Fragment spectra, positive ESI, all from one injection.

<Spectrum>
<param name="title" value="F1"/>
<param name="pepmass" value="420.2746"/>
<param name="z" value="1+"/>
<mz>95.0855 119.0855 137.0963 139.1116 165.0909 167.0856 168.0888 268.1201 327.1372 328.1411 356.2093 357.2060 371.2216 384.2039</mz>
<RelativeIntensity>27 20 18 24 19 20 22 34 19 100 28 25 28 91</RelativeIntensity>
<annotation>"C7H11+" "C9H11+" "C9H13O+" "C9H15O+" "C10H13O2+" "C13H11+" "" "" "" "" "" "C22H29O4+" "C23H31O4+" ""</annotation>
</Spectrum>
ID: Best ion formula, uncertain: C24H38NO5+. (p = 0.54). Retention 10.8 min.

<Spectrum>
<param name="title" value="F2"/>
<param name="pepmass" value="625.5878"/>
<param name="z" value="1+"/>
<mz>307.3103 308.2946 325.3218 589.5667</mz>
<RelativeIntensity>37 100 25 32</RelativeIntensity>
<annotation>"C20H39N2+" "C20H38NO+" "C20H41N2O+" "C38H73N2O2+"</annotation>
</Spectrum>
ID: Tentatively CCCCCCC(O)CCCCCCCCCCC(=O)NCCNC(=O)CCCCCCCCCCC(O)CCCCCC or a related isomer (C38H76N2O4, [M+H]+). Class: Fatty Acyls. (p = 0.55). Retention 12.2 min.
Structure candidates for C38H76N2O4 [M+H]+, most likely first: CCCCCCC(O)CCCCCCCCCCC(=O)NCCNC(=O)CCCCCCCCCCC(O)CCCCCC: 55%; other: 45%

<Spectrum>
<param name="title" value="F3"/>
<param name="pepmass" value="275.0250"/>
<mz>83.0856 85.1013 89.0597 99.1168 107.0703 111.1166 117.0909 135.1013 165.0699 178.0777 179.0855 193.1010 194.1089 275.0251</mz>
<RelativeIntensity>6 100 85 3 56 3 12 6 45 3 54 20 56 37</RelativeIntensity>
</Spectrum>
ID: Best ion formula, uncertain: C15H14Br+. The selected precursor is its M+2 isotope peak. Retention 10.9 min.

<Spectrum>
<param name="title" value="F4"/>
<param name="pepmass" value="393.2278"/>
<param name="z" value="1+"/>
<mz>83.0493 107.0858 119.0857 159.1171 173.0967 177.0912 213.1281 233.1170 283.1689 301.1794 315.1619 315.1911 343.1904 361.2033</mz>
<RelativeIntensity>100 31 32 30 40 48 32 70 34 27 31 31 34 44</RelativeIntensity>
<annotation>"C5H7O+" "C8H11+" "C9H11+" "C12H15+" "C12H13O+" "C11H13O2+" "C15H17O+" "C14H17O3+" "C19H23O2+" "C19H25O3+" "" "" "C21H27O4+" ""</annotation>
</Spectrum>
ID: Likely formula C22H32O6 ([M+H]+, ion C22H33O6+). (p = 0.84). Retention 9.9 min.

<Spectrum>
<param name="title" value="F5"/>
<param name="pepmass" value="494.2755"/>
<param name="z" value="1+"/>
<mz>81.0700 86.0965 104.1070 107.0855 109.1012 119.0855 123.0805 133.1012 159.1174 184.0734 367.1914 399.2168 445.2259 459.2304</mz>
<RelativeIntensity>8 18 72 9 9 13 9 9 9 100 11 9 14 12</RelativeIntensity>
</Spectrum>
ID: Tentative formulas, best first: C26H40NO8+ 0.72. If C26H40NO8+: peaks explained: 399.2168 C24H31O5+, 367.1914 C23H27O4+, 159.1174 C12H15+, 133.1012 C10H13+, 123.0805 C8H11O+, 119.0855 C9H11+, 109.1012 C8H13+, 107.0855 C8H11+, 81.0700 C6H9+. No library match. Retention 9.8 min.

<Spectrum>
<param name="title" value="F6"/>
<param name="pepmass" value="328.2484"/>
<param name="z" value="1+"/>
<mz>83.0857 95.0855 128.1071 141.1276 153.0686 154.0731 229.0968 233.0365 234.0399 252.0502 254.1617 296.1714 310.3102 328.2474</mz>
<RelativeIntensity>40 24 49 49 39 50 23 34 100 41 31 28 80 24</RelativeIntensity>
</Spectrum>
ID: Best ion formula, uncertain: C18H34NO4+. Retention 10.2 min.

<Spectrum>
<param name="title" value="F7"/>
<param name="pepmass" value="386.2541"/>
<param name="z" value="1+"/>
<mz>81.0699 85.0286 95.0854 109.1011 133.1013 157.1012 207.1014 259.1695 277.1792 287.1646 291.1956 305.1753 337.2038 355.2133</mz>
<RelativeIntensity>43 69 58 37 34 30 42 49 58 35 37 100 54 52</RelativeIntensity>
<annotation>"C6H9+" "C4H5O2+" "C7H11+" "C8H13+" "C10H13+" "C12H13+" "C12H15O3+" "C17H23O2+" "C17H25O3+" "C18H23O3+" "C18H27O3+" "C18H25O4+" "" "C19H31O6+"</annotation>
</Spectrum>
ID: Best ion formula, uncertain: C20H36NO6+. (p = 0.89). Retention 10.1 min.

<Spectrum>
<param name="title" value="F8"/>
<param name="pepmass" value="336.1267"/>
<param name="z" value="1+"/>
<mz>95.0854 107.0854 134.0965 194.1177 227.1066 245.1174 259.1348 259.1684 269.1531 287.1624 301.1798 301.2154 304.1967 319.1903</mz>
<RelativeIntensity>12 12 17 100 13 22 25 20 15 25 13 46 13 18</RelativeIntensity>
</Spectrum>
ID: Low-mass fragments fit 134.0965 C9H12N+, 107.0854 C8H11+, 95.0854 C7H11+. Formula: undetermined. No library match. Retention 10.2 min.

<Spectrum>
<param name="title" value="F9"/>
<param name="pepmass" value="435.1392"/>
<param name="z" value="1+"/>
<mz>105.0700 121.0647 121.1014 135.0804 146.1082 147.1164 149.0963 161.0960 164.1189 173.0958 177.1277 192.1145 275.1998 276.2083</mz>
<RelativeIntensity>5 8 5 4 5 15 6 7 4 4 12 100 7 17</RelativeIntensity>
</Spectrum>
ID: Low-mass fragments fit 149.0963 C10H13O+, 147.1164 C11H15+, 121.1014 C9H13+, 105.0700 C8H9+. Tentative formulas, best first: C20H28BrN4O2+ 0.12. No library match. Retention 11.0 min.

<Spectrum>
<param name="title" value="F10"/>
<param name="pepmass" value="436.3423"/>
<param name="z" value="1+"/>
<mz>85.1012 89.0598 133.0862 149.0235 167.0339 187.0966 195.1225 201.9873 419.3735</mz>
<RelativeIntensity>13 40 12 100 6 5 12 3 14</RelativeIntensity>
<annotation>"C6H13+" "" "" "C8H5O3+" "C8H7O4+" "C9H15O4+" "" "" ""</annotation>
</Spectrum>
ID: Best ion formula, uncertain: C26H46NO4+. Class: Benzene and substituted derivatives. (p = 0.83). Retention 11.9 min.
Structure candidates for C26H42O4 [M+NH4]+, most likely first: Octyl decyl phthalate, CCCCCCCCCCOC(=O)c1ccccc1C(=O)OCCCCCCCC: 10%; Dinonyl phthalate, CCCCCCCCCOC(=O)c1ccccc1C(=O)OCCCCCCCCC: 3%; other: 87%

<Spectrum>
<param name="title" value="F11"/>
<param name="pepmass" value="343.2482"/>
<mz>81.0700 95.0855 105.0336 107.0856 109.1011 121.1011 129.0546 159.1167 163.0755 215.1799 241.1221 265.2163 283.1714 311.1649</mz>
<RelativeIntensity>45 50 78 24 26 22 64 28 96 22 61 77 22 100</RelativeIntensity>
<annotation>"C6H9+" "C7H11+" "C7H5O+" "C8H11+" "C8H13+" "C9H13+" "C6H9O3+" "C12H15+" "C10H11O2+" "C16H23+" "" "C17H29O2+" "" ""</annotation>
</Spectrum>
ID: Likely formula C19H34O5 ([M+H]+, ion C19H35O5+). This scan alone may not settle the call. (p = 0.79). Retention 10.5 min.

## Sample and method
Source given for the study: environmental samples
Mass spectrometer: Q Exactive
Method: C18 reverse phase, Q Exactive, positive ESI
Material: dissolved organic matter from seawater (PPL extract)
Extract: solid phase extraction (PPL), methanol
Project: Lab ETNP 2017 and 2018
